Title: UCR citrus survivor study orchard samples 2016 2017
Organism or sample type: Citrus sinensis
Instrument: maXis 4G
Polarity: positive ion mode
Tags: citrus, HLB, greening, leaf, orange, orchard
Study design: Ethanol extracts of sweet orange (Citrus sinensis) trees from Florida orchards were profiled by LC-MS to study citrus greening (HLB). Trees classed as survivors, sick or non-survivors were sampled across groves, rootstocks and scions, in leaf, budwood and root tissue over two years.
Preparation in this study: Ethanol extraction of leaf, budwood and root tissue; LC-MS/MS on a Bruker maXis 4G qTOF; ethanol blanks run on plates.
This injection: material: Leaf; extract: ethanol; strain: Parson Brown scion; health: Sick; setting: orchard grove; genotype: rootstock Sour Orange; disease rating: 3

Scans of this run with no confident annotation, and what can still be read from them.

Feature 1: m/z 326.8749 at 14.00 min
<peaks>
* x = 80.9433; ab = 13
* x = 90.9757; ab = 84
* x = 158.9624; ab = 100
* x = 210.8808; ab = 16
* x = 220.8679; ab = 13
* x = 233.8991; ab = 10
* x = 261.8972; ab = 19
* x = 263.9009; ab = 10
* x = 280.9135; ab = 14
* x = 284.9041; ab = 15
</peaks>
Likely salt cluster ion: C2H6O6Cl2Na4K+. A better scan would help confirm this.

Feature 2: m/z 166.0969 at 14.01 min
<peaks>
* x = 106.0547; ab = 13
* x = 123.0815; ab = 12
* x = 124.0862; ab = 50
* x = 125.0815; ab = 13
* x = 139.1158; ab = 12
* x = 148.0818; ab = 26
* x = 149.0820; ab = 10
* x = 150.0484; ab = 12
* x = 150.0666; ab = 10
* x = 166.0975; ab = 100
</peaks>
Neutral losses: C2H2O to 124.0862. Ion formula probably C8H12N3O+. A better scan would help confirm this.

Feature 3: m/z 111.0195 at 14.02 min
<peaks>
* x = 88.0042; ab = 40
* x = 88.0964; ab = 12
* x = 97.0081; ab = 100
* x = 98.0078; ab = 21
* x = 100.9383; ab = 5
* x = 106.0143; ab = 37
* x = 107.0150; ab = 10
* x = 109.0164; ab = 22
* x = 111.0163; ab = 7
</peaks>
Ion formula probably C2H8O3P+. A better scan would help confirm this. Much of the strong signal is not assigned to this ion.

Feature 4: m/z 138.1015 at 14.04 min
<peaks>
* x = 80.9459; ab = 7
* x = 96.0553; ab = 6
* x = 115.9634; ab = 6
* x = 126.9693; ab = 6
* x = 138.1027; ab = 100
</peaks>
Neutral losses: C3H6 to 96.0553. Ion formula probably C7H12N3+.

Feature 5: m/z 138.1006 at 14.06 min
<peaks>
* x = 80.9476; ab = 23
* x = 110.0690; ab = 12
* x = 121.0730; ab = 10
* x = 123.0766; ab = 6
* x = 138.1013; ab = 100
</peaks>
Neutral losses: NH3 to 121.0730, C2H4 to 110.0690. C7H12N3+; most likely C7H11N3 as [M+H]+. No structure assigned.

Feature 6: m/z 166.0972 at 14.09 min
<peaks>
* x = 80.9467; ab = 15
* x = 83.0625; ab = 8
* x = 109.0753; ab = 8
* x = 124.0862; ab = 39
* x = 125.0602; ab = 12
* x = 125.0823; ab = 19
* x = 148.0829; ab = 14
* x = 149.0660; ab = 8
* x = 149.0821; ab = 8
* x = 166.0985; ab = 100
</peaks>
Neutral losses: C2H2O to 124.0862. C8H12N3O+; most likely C8H11N3O as [M+H]+. No structure assigned.

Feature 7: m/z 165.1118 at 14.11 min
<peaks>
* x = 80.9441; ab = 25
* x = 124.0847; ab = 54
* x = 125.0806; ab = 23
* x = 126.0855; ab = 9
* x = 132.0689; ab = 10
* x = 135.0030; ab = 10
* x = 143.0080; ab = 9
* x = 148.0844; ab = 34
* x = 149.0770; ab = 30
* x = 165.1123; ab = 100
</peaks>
Neutral losses: NH3 to 148.0844. Ion formula probably C8H13N4+. A better scan would help confirm this.

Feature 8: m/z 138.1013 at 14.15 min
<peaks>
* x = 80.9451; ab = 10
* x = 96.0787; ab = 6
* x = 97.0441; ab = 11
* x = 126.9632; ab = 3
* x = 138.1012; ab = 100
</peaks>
Ion formula probably C7H12N3+. A better scan would help confirm this.
